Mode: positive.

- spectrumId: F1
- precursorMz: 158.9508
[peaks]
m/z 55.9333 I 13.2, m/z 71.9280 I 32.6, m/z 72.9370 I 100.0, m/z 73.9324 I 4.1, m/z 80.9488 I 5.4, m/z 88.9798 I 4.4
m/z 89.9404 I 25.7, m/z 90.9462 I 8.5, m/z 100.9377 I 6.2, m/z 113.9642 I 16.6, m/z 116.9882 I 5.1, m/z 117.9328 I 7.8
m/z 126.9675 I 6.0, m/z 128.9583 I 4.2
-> Likely inorganic or metal-containing ion. Confidence 0.80. RT = 1665 s

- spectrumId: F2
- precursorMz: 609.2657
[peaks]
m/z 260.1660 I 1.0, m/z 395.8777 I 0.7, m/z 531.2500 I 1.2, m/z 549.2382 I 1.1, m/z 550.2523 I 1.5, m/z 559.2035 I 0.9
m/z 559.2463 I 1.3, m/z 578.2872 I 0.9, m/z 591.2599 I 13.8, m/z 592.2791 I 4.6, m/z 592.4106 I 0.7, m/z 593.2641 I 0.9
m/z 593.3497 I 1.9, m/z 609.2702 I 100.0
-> Tentative composition C32H42NaO10+. This scan alone may not settle the call. Confidence 0.78. RT = 1242 s.
Assigned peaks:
- 609.2702: precursor
- 591.2599: C32H40NaO9+ (H2O lost)
- 559.2463: C28H40NaO10+ (C4H2 lost)

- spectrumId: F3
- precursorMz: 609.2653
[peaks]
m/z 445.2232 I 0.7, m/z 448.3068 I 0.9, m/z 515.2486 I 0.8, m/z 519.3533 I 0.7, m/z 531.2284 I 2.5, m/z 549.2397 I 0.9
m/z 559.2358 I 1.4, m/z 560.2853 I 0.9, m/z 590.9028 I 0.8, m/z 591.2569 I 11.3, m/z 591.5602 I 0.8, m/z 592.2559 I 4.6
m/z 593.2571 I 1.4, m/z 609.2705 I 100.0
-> Tentative composition C32H42NaO10+. This scan alone may not settle the call. Confidence 0.78. RT = 1242 s.
Assigned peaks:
- 609.2705: precursor
- 591.2569: C32H40NaO9+ (H2O lost)
- 549.2397: C30H38NaO8+ (C2H4O2 lost)

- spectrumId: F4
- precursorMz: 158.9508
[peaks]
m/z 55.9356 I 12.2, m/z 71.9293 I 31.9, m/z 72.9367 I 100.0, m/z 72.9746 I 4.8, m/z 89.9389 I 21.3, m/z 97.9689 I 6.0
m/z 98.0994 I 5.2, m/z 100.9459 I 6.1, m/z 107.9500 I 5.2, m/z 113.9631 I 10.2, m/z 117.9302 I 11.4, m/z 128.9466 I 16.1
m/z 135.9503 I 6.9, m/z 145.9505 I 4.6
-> Likely inorganic or metal-containing ion. Confidence 0.80. RT = 1673 s

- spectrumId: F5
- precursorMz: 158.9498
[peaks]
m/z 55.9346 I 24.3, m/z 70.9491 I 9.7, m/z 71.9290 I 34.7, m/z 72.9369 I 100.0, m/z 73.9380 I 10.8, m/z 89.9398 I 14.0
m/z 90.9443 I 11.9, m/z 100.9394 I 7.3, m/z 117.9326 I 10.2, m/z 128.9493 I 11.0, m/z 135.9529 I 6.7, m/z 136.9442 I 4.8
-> Likely inorganic or metal-containing ion. Confidence 0.80. RT = 1669 s

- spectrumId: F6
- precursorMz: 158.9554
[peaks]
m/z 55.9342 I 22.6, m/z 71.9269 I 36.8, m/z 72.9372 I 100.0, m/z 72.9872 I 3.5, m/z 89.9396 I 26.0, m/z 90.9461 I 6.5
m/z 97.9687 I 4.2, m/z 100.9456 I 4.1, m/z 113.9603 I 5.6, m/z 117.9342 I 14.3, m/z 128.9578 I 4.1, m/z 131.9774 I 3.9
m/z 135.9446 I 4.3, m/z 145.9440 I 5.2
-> Likely inorganic or metal-containing ion. Confidence 0.80. RT = 1671 s

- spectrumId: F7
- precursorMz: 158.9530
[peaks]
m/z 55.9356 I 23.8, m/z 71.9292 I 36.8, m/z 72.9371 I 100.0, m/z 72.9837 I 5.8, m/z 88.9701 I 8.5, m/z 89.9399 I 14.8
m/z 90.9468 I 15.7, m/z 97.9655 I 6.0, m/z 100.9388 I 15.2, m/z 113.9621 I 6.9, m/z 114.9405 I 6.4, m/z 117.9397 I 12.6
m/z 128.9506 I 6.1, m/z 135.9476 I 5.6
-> Likely inorganic or metal-containing ion. Confidence 0.80. RT = 1666 s

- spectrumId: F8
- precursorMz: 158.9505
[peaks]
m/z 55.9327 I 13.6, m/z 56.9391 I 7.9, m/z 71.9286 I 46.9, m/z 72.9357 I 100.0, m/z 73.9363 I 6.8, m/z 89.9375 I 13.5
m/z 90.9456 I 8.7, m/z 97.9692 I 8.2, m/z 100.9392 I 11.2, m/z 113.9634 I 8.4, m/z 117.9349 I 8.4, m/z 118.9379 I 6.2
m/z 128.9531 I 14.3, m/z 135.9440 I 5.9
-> Likely inorganic or metal-containing ion. Confidence 0.80. RT = 1662 s

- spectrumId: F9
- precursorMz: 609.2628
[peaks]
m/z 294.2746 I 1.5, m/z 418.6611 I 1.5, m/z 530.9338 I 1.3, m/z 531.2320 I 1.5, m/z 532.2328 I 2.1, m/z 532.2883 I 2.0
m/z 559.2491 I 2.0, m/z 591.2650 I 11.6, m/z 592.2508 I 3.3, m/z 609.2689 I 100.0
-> Tentative composition C32H42NaO10+. This scan alone may not settle the call. RT = 1239 s

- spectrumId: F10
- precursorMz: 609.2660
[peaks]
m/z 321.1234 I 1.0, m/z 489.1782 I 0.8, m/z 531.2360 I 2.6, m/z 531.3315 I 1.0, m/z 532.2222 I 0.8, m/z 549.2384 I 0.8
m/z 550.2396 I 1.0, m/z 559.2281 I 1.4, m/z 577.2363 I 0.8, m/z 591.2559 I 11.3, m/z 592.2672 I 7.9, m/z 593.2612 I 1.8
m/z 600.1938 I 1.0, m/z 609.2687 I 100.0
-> Tentative composition C32H42NaO10+. This scan alone may not settle the call. Confidence 0.78. RT = 1240 s.
Assigned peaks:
- 609.2687: precursor
- 591.2559: C32H40NaO9+ (H2O lost)
- 577.2363: C31H38NaO9+ (CH4O lost)

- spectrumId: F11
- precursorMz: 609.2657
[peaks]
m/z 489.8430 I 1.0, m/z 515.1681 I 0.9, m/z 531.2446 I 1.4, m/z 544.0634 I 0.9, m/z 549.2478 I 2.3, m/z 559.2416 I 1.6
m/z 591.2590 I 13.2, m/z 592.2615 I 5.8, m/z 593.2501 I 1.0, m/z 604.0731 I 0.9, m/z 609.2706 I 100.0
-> Tentative composition C32H42NaO10+. This scan alone may not settle the call. Confidence 0.78. RT = 1240 s.
Assigned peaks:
- 609.2706: precursor
- 591.2590: C32H40NaO9+ (H2O lost)

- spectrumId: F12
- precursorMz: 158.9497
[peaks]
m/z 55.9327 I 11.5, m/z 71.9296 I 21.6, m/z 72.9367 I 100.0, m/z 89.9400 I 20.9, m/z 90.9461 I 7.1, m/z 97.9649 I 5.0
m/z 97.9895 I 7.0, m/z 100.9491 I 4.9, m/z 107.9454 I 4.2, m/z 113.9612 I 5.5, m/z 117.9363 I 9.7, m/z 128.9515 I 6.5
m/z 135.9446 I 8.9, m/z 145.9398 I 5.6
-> Likely inorganic or metal-containing ion. Confidence 0.80. RT = 1677 s

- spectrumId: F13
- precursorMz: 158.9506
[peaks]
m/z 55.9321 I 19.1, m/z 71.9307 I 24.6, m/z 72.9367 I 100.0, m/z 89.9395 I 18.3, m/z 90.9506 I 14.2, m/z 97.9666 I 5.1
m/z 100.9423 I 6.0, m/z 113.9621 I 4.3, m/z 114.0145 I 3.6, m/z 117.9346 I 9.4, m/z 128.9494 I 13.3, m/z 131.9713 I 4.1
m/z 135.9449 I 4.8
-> Likely inorganic or metal-containing ion. Confidence 0.80. RT = 1666 s

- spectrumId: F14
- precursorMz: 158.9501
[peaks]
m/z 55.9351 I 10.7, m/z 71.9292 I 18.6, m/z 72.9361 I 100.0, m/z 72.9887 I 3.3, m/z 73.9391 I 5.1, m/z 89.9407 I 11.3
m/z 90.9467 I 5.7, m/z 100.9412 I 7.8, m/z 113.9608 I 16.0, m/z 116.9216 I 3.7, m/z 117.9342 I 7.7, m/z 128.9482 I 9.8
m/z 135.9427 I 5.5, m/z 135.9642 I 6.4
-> Likely inorganic or metal-containing ion. Confidence 0.80. RT = 1667 s

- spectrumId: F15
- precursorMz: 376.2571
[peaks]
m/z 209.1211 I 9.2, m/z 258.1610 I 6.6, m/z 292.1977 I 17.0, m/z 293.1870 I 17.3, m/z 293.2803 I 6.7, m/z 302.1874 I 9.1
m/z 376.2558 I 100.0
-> Tentatively CC(C)(C)C(=O)Nc1cc(NC(=O)C(C)(C)C)cc(NC(=O)C(C)(C)C)c1 (C21H33N3O3, [M+H]+). Likely class: Benzene and substituted derivatives. This scan alone may not settle the call. Confidence 0.66. RT = 1482 s.
Assigned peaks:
- 376.2558: precursor
- 302.1874: C17H24N3O2+ (C4H10O lost)
- 258.1610: C15H20N3O+
Possible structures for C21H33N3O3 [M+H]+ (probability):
- CC(C)(C)C(=O)Nc1cc(NC(=O)C(C)(C)C)cc(NC(=O)C(C)(C)C)c1 66%
- none of these 34%

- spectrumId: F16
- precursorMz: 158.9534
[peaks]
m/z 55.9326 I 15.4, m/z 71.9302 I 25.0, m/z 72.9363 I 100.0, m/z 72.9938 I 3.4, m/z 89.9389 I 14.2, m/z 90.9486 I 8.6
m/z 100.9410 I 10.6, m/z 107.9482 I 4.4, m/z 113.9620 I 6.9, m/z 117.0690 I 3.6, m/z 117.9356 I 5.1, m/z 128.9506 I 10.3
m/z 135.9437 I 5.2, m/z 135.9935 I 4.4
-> Likely inorganic or metal-containing ion. Confidence 0.80. RT = 1676 s

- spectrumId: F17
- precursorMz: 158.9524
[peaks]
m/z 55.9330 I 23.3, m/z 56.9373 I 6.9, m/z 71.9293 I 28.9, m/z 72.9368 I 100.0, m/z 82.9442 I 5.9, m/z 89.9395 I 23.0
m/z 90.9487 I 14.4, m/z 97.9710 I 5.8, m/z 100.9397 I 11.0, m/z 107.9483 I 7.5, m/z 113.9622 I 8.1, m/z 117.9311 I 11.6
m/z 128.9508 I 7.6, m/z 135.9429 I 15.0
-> Likely inorganic or metal-containing ion. Confidence 0.80. RT = 1664 s

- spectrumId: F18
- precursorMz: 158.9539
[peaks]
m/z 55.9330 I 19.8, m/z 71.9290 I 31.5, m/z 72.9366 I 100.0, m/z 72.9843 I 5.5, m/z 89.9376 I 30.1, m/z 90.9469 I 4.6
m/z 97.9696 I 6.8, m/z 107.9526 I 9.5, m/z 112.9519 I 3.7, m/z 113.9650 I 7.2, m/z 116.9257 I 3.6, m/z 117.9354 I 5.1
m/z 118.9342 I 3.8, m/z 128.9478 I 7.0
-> Likely inorganic or metal-containing ion. Confidence 0.80. RT = 1670 s

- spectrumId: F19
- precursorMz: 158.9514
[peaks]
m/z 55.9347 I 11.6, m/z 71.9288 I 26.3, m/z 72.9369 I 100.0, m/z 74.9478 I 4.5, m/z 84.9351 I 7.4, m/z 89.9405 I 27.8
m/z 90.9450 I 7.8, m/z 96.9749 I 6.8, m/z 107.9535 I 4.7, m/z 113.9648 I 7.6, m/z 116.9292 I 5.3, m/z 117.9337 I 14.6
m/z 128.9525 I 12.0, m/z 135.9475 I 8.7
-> Likely inorganic or metal-containing ion. Confidence 0.80. RT = 1664 s

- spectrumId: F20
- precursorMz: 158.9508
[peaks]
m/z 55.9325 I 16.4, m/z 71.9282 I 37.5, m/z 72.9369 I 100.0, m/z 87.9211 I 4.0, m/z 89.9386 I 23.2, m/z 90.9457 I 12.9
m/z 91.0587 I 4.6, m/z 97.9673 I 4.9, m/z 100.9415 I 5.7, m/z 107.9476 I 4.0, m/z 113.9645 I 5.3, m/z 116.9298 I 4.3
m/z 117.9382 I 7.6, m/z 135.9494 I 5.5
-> Likely inorganic or metal-containing ion. Confidence 0.80. RT = 1668 s

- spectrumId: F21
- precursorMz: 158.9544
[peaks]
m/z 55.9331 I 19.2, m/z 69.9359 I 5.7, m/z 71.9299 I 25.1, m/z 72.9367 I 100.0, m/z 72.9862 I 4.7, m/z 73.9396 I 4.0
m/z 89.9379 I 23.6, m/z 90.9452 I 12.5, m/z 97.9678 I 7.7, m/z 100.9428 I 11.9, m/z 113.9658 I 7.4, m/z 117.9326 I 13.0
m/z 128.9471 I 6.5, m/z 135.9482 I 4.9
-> Likely inorganic or metal-containing ion. Confidence 0.80. RT = 1671 s

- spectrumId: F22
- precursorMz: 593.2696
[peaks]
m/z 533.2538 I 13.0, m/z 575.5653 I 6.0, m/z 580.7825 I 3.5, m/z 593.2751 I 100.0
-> Tentative composition C32H42NaO9+. This scan alone may not settle the call. Confidence 0.78. RT = 1297 s

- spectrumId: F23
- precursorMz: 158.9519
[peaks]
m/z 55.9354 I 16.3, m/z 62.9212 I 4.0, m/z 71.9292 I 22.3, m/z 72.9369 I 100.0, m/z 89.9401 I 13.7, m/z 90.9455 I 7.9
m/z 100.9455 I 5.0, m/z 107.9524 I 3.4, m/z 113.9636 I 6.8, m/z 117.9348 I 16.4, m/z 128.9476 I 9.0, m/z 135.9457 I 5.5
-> Likely inorganic or metal-containing ion. Confidence 0.80. RT = 1669 s

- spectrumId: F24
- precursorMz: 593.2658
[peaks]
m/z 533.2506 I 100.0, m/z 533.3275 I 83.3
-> Tentative composition C32H42NaO9+. This scan alone may not settle the call. Confidence 0.77. RT = 1297 s.
Assigned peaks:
- 533.2506: C30H38NaO7+ (C2H4O2 lost)

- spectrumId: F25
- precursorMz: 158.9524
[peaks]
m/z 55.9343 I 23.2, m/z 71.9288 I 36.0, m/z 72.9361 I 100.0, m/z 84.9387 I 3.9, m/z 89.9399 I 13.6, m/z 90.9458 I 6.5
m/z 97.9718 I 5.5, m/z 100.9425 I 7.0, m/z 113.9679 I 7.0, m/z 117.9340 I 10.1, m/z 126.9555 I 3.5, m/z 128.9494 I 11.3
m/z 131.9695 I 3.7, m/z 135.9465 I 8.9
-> Likely inorganic or metal-containing ion. Confidence 0.80. RT = 1666 s

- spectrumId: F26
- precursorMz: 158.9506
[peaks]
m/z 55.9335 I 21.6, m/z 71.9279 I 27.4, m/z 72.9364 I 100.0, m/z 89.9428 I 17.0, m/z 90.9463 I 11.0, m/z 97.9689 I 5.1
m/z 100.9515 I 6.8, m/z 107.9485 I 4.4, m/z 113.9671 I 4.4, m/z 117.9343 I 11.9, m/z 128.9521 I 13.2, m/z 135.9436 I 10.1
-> Likely inorganic or metal-containing ion. Confidence 0.80. RT = 1672 s

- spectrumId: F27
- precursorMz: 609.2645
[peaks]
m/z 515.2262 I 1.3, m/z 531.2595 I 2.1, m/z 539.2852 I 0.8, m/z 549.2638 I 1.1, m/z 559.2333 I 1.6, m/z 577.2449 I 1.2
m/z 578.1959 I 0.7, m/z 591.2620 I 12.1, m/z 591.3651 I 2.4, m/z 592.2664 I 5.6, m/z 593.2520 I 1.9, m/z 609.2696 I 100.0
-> Tentative composition C32H42NaO10+. This scan alone may not settle the call. Confidence 0.78. RT = 1242 s.
Assigned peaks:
- 609.2696: precursor
- 591.2620: C32H40NaO9+ (H2O lost)
- 577.2449: C31H38NaO9+ (CH4O lost)

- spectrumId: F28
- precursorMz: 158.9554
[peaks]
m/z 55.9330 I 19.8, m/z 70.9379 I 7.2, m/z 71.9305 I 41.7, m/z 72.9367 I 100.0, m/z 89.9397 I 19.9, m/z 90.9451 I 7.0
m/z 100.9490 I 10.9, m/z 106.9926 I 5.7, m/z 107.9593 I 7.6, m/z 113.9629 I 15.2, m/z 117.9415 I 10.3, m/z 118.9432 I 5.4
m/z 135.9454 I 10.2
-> Likely inorganic or metal-containing ion. Confidence 0.80. RT = 1661 s

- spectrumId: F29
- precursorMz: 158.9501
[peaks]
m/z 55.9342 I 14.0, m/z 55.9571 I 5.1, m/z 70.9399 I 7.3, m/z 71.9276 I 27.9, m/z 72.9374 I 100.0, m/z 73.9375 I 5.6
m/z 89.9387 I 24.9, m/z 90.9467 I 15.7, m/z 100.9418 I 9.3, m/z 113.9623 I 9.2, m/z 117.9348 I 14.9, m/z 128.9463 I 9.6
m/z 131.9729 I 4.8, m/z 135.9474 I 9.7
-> Likely inorganic or metal-containing ion. Confidence 0.80. RT = 1673 s

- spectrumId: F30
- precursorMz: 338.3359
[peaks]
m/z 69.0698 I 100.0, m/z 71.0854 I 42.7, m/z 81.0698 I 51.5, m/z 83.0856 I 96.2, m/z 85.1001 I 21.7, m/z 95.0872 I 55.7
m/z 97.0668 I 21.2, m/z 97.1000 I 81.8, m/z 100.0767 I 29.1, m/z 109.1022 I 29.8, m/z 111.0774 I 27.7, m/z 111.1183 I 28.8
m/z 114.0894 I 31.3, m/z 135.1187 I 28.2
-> Tentative composition C22H44NO+. Confidence 0.80. RT = 1425 s.
Assigned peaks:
- 114.0894: C6H12NO+
- 111.1183: C8H15+
- 109.1022: C8H13+
- 100.0767: C5H10NO+
- 97.1000: C7H13+
- 95.0872: C7H11+
- 85.1001: C6H13+
- 83.0856: C6H11+
- 81.0698: C6H9+
- 71.0854: C5H11+
- 69.0698: C5H9+

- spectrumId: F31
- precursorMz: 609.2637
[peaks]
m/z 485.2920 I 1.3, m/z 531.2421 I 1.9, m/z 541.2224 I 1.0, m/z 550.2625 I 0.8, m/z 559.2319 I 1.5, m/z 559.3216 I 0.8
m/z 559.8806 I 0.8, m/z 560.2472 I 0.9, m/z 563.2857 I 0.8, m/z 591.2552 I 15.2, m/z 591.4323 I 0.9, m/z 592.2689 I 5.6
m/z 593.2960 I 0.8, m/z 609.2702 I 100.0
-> Tentative composition C32H42NaO10+. This scan alone may not settle the call. Confidence 0.78. RT = 1241 s.
Assigned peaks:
- 609.2702: precursor
- 591.2552: C32H40NaO9+ (H2O lost)
- 531.2421: C32H35O7+ (H7NaO3 lost)

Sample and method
Species: Eremophila yinnetharrensis
MS platform: micrOTOF-Q II
Run details: material: leaf extract; phylogenetic clade: h10; setting: eremean
Dataset: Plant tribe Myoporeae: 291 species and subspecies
